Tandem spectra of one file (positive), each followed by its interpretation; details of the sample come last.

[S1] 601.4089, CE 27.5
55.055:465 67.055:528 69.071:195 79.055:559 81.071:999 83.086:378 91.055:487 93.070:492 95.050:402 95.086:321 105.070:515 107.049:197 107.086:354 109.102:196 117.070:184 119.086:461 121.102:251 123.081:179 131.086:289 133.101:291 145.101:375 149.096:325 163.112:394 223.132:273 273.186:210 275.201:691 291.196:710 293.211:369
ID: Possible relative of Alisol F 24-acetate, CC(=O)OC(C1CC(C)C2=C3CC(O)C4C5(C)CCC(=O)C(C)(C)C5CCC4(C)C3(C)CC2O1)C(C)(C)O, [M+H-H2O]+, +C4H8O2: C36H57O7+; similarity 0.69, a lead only. Candidate ion formulas, none certain: C36H57O7+ (90% of fragment height). Small ions: 163.112 C11H15O+, 149.096 C10H13O+, 145.101 C11H13+, 133.101 C10H13+, 131.086 C10H11+, 123.081 C8H11O+, 121.102 C9H13+, 119.086 C9H11+, 117.070 C9H9+, 109.102 C8H13+, 107.086 C8H11+, 107.049 C7H7O+, 105.070 C8H9+, 95.086 C7H11+, 95.050 C6H7O+, 93.070 C7H9+, 91.055 C7H7+, 83.086 C6H11+, 81.071 C6H9+, 79.055 C6H7+. Often a marker: 91.055 (benzyl or tropylium); isomers are possible.

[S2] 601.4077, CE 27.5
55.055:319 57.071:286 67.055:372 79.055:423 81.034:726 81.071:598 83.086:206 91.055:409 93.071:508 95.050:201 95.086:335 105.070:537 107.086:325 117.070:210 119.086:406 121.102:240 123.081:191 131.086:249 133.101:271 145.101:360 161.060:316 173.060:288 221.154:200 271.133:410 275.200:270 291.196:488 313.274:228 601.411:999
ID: Candidate ion formulas, none certain: C29H62O10P+ (86% of fragment height); C34H58NaO7+ (86% of fragment height). Small ions: 145.101 C11H13+, 133.101 C10H13+, 131.086 C10H11+, 123.081 C8H11O+, 121.102 C9H13+, 119.086 C9H11+, 117.070 C9H9+, 107.086 C8H11+, 105.070 C8H9+, 95.086 C7H11+, 95.050 C6H7O+, 93.071 C7H9+, 91.055 C7H7+, 83.086 C6H11+, 81.071 C6H9+, 81.034 C5H5O+, 79.055 C6H7+. Often a marker: 91.055 (benzyl or tropylium); isomers are possible.

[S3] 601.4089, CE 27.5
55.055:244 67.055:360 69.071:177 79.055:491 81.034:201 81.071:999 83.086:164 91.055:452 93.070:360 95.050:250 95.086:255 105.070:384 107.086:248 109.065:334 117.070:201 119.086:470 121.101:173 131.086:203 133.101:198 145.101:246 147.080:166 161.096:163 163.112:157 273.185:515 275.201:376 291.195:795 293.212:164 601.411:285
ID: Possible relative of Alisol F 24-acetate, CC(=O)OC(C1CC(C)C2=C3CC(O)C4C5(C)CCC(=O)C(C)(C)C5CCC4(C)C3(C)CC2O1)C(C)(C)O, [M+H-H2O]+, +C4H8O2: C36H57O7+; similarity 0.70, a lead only. Candidate ion formulas, none certain: C36H57O7+ (91% of fragment height). Small ions: 163.112 C11H15O+, 145.101 C11H13+, 133.101 C10H13+, 131.086 C10H11+, 121.101 C9H13+, 119.086 C9H11+, 117.070 C9H9+, 109.065 C7H9O+, 107.086 C8H11+, 105.070 C8H9+, 95.086 C7H11+, 95.050 C6H7O+, 93.070 C7H9+, 91.055 C7H7+, 83.086 C6H11+, 81.071 C6H9+, 81.034 C5H5O+, 79.055 C6H7+. Often a marker: 91.055 (benzyl or tropylium); isomers are possible.

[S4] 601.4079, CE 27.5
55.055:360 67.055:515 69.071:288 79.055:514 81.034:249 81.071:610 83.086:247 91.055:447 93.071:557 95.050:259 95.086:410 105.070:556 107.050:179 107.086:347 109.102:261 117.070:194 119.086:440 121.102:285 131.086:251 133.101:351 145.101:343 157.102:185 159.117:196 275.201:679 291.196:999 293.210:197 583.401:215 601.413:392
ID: Candidate ion formulas, none certain: C29H62O10P+ (86% of fragment height); C34H58NaO7+ (86% of fragment height); C36H57O7+ (86% of fragment height). Small ions: 159.117 C12H15+, 157.102 C12H13+, 145.101 C11H13+, 133.101 C10H13+, 131.086 C10H11+, 121.102 C9H13+, 119.086 C9H11+, 117.070 C9H9+, 109.102 C8H13+, 107.086 C8H11+, 107.050 C7H7O+, 105.070 C8H9+, 95.086 C7H11+, 95.050 C6H7O+, 93.071 C7H9+, 91.055 C7H7+, 83.086 C6H11+, 81.071 C6H9+, 81.034 C5H5O+, 79.055 C6H7+. Often a marker: 91.055 (benzyl or tropylium); isomers are possible.

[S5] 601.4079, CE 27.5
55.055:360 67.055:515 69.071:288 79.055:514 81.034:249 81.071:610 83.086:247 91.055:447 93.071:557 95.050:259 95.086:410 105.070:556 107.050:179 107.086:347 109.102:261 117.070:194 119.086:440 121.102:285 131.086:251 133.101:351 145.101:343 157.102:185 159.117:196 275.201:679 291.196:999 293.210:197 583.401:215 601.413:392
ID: Candidate ion formulas, none certain: C29H62O10P+ (86% of fragment height); C34H58NaO7+ (86% of fragment height); C36H57O7+ (86% of fragment height). Small ions: 159.117 C12H15+, 157.102 C12H13+, 145.101 C11H13+, 133.101 C10H13+, 131.086 C10H11+, 121.102 C9H13+, 119.086 C9H11+, 117.070 C9H9+, 109.102 C8H13+, 107.086 C8H11+, 107.050 C7H7O+, 105.070 C8H9+, 95.086 C7H11+, 95.050 C6H7O+, 93.071 C7H9+, 91.055 C7H7+, 83.086 C6H11+, 81.071 C6H9+, 81.034 C5H5O+, 79.055 C6H7+. Often a marker: 91.055 (benzyl or tropylium); isomers are possible.

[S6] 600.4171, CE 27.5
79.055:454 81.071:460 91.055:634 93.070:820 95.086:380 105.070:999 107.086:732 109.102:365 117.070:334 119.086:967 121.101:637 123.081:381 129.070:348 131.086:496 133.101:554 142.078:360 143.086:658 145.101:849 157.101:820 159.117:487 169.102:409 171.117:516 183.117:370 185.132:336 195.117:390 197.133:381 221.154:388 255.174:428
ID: Candidate ion formulas, none certain: C36H59NO4P+ (100% of fragment height). Small ions: 171.117 C13H15+, 169.102 C13H13+, 159.117 C12H15+, 157.101 C12H13+, 145.101 C11H13+, 143.086 C11H11+, 133.101 C10H13+, 131.086 C10H11+, 129.070 C10H9+, 123.081 C8H11O+, 121.101 C9H13+, 119.086 C9H11+, 117.070 C9H9+, 109.102 C8H13+, 107.086 C8H11+, 105.070 C8H9+, 95.086 C7H11+, 93.070 C7H9+, 91.055 C7H7+, 81.071 C6H9+, 79.055 C6H7+. Often a marker: 91.055 (benzyl or tropylium); isomers are possible.

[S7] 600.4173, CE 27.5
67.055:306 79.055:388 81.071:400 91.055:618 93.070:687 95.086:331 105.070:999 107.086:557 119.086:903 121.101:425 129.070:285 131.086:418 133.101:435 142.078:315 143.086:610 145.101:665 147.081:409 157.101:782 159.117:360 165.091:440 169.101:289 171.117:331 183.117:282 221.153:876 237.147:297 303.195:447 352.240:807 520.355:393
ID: Candidate ion formulas, none certain: C36H59NO4P+ (100% of fragment height). Small ions: 171.117 C13H15+, 169.101 C13H13+, 159.117 C12H15+, 157.101 C12H13+, 145.101 C11H13+, 143.086 C11H11+, 133.101 C10H13+, 131.086 C10H11+, 129.070 C10H9+, 121.101 C9H13+, 119.086 C9H11+, 107.086 C8H11+, 105.070 C8H9+, 95.086 C7H11+, 93.070 C7H9+, 91.055 C7H7+, 81.071 C6H9+, 79.055 C6H7+. Often a marker: 91.055 (benzyl or tropylium); isomers are possible.

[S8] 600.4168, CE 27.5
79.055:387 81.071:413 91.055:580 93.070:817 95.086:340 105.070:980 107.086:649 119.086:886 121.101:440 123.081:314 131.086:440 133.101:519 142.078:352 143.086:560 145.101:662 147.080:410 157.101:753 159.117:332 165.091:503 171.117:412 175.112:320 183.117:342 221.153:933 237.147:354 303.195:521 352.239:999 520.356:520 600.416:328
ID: Small ions: 171.117 C13H15+, 159.117 C12H15+, 157.101 C12H13+, 145.101 C11H13+, 143.086 C11H11+, 133.101 C10H13+, 131.086 C10H11+, 123.081 C8H11O+, 121.101 C9H13+, 119.086 C9H11+, 107.086 C8H11+, 105.070 C8H9+, 95.086 C7H11+, 93.070 C7H9+, 91.055 C7H7+, 79.055 C6H7+. Often a marker: 91.055 (benzyl or tropylium); isomers are possible.

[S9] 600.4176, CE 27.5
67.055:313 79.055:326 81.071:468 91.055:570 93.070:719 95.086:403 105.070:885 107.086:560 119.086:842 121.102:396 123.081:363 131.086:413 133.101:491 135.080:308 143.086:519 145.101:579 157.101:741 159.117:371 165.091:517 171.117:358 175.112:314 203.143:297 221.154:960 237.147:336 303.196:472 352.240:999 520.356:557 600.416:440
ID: Candidate ion formulas, none certain: C36H59NO4P+ (95% of fragment height). Small ions: 171.117 C13H15+, 159.117 C12H15+, 157.101 C12H13+, 145.101 C11H13+, 143.086 C11H11+, 135.080 C9H11O+, 133.101 C10H13+, 131.086 C10H11+, 123.081 C8H11O+, 121.102 C9H13+, 119.086 C9H11+, 107.086 C8H11+, 105.070 C8H9+, 95.086 C7H11+, 93.070 C7H9+, 91.055 C7H7+. Often a marker: 91.055 (benzyl or tropylium); isomers are possible.

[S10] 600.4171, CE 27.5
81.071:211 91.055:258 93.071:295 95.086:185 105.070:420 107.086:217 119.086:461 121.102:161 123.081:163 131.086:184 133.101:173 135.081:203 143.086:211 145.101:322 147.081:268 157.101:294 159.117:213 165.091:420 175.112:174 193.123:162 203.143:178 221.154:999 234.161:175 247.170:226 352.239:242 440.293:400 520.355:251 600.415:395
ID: Candidate ion formulas, none certain: C36H59NO4P+ (100% of fragment height). Small ions: 159.117 C12H15+, 157.101 C12H13+, 145.101 C11H13+, 143.086 C11H11+, 135.081 C9H11O+, 133.101 C10H13+, 131.086 C10H11+, 123.081 C8H11O+, 121.102 C9H13+, 119.086 C9H11+, 107.086 C8H11+, 105.070 C8H9+, 95.086 C7H11+, 93.071 C7H9+, 91.055 C7H7+, 81.071 C6H9+. Often a marker: 91.055 (benzyl or tropylium); isomers are possible.

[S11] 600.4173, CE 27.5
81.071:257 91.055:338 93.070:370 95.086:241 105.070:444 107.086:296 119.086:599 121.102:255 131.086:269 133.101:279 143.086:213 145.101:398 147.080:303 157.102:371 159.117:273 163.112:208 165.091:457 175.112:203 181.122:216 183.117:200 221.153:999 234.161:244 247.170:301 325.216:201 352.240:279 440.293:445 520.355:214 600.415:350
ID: Candidate ion formulas, none certain: C36H59NO4P+ (100% of fragment height). Small ions: 163.112 C11H15O+, 159.117 C12H15+, 157.102 C12H13+, 145.101 C11H13+, 143.086 C11H11+, 133.101 C10H13+, 131.086 C10H11+, 121.102 C9H13+, 119.086 C9H11+, 107.086 C8H11+, 105.070 C8H9+, 95.086 C7H11+, 93.070 C7H9+, 91.055 C7H7+, 81.071 C6H9+. Often a marker: 91.055 (benzyl or tropylium); isomers are possible.

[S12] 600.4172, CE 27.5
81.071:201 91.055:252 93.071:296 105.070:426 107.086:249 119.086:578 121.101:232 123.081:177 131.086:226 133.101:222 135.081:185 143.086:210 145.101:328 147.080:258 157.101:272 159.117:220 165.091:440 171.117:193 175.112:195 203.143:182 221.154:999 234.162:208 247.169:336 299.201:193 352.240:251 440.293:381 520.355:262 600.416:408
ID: Candidate ion formulas, none certain: C36H59NO4P+ (100% of fragment height). Small ions: 171.117 C13H15+, 159.117 C12H15+, 157.101 C12H13+, 145.101 C11H13+, 143.086 C11H11+, 135.081 C9H11O+, 133.101 C10H13+, 131.086 C10H11+, 123.081 C8H11O+, 121.101 C9H13+, 119.086 C9H11+, 107.086 C8H11+, 105.070 C8H9+, 93.071 C7H9+, 91.055 C7H7+, 81.071 C6H9+. Often a marker: 91.055 (benzyl or tropylium); isomers are possible.

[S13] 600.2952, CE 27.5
58.996:178[C2H3S+] 67.055:66[C5H7+] 69.071:55[C5H9+] 76.022:745[C2H6NS+] 79.055:59[C6H7+] 81.071:110[C6H9+] 84.045:131[C4H6NO+] 91.055:69[C7H7+] 93.071:83[C7H9+] 95.086:58[C7H11+] 105.070:88[C8H9+] 107.086:64[C8H11+] 116.017:212[C4H6NOS+] 130.050:55[C5H8NO3+] 131.086:59[C10H11+] 133.101:58[C10H13+] 142.032:66[C6H8NOS+] 144.012:125[C5H6NO2S+] 145.101:54[C11H13+] 162.022:422[C5H8NO3S+] 179.049:999 233.059:139 275.201:306[C18H27O2+] 293.211:220[C18H29O3+] 308.091:273 368.225:75[C20H34NO3S+] 453.243:51[C23H37N2O5S+] 600.297:63[C28H46N3O9S+ precursor]
ID: Ion formula probably C28H46N3O9S+. Class: Carboxylic acids and derivatives. (p = 0.86).

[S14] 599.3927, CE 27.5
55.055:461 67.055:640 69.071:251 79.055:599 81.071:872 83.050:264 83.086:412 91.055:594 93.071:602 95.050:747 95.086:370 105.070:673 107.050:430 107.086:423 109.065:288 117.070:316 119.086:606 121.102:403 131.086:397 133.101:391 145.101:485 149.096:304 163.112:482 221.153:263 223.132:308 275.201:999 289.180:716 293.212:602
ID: Candidate ion formulas, none certain: C29H60O10P+ (90% of fragment height); C36H55O7+ (90% of fragment height); C34H56NaO7+ (90% of fragment height). Small ions: 163.112 C11H15O+, 149.096 C10H13O+, 145.101 C11H13+, 133.101 C10H13+, 131.086 C10H11+, 121.102 C9H13+, 119.086 C9H11+, 117.070 C9H9+, 109.065 C7H9O+, 107.086 C8H11+, 107.050 C7H7O+, 105.070 C8H9+, 95.086 C7H11+, 95.050 C6H7O+, 93.071 C7H9+, 91.055 C7H7+, 83.086 C6H11+, 83.050 C5H7O+, 81.071 C6H9+, 79.055 C6H7+. Often a marker: 91.055 (benzyl or tropylium); isomers are possible.

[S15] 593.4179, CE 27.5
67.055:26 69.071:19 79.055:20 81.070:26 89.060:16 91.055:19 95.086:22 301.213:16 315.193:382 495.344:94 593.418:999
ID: Candidate ion formulas, none certain: C31H62O8P+ (73% of fragment height); C33H57N2O7+ (78% of fragment height). The first would be C31H61O8P as [M+H]+. Under C31H62O8P+: peaks explained: 495.344 C25H52O7P+, 315.193 C13H32O6P+, 95.086 C7H11+, 91.055 C7H7+, 81.070 C6H9+, 79.055 C6H7+, 69.071 C5H9+, 67.055 C5H7+.

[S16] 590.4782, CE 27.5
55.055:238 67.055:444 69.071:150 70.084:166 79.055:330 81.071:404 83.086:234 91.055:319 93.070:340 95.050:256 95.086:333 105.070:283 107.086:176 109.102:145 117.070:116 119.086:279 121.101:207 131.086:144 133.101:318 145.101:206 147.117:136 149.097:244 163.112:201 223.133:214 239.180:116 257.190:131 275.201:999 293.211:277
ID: Small ions: 163.112 C11H15O+, 149.097 C10H13O+, 147.117 C11H15+, 145.101 C11H13+, 133.101 C10H13+, 131.086 C10H11+, 121.101 C9H13+, 119.086 C9H11+, 117.070 C9H9+, 109.102 C8H13+, 107.086 C8H11+, 105.070 C8H9+, 95.086 C7H11+, 95.050 C6H7O+, 93.070 C7H9+, 91.055 C7H7+, 83.086 C6H11+, 81.071 C6H9+, 69.071 C5H9+. Often a marker: 91.055 (benzyl or tropylium); isomers are possible.

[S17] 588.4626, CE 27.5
55.055:352[C4H7+] 67.055:802[C5H7+] 69.071:527[C5H9+] 69.908:151 79.055:620[C6H7+] 81.071:999[C6H9+] 83.086:237[C6H11+] 91.055:663[C7H7+] 93.070:660[C7H9+] 95.050:291[C6H7O+] 95.086:581[C7H11+] 105.070:606[C8H9+] 107.086:343[C8H11+] 109.102:203[C8H13+] 117.070:180[C9H9+] 119.086:508[C9H11+] 121.101:214[C9H13+] 123.081:201[C8H11O+] 123.117:126[C9H15+] 131.086:247[C10H11+] 133.102:358[C10H13+] 135.117:140[C10H15+] 145.101:256[C11H13+] 147.117:306[C11H15+] 149.096:174[C10H13O+] 159.117:195[C12H15+] 275.201:911[C18H27O2+] 293.211:136[C18H29O3+]
ID: Ion formula probably C36H62NO5+. (p = 0.59).

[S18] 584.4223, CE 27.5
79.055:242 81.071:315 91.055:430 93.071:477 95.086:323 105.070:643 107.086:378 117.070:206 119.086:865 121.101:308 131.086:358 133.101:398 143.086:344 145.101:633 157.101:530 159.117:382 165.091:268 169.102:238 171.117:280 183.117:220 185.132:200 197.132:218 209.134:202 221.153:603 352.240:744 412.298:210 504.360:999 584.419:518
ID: Small ions: 171.117 C13H15+, 169.102 C13H13+, 159.117 C12H15+, 157.101 C12H13+, 145.101 C11H13+, 143.086 C11H11+, 133.101 C10H13+, 131.086 C10H11+, 121.101 C9H13+, 119.086 C9H11+, 117.070 C9H9+, 107.086 C8H11+, 105.070 C8H9+, 95.086 C7H11+, 93.071 C7H9+, 91.055 C7H7+, 81.071 C6H9+, 79.055 C6H7+. Often a marker: 91.055 (benzyl or tropylium); isomers are possible.

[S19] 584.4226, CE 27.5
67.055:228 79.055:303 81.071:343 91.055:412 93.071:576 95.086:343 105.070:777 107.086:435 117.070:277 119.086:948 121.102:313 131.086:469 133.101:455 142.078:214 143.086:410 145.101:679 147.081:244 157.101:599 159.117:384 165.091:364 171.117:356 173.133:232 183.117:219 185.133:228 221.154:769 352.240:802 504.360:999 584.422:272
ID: Candidate ion formulas, none certain: C36H59NO3P+ (100% of fragment height). Small ions: 173.133 C13H17+, 171.117 C13H15+, 159.117 C12H15+, 157.101 C12H13+, 145.101 C11H13+, 143.086 C11H11+, 133.101 C10H13+, 131.086 C10H11+, 121.102 C9H13+, 119.086 C9H11+, 117.070 C9H9+, 107.086 C8H11+, 105.070 C8H9+, 95.086 C7H11+, 93.071 C7H9+, 91.055 C7H7+, 81.071 C6H9+. Often a marker: 91.055 (benzyl or tropylium); isomers are possible.

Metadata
Species named by the depositors: Nyssa sinensis
MS platform: Q Exactive
Title: Reference metabolome of Nyssa sinensis, several tissues, redundant spectra removed
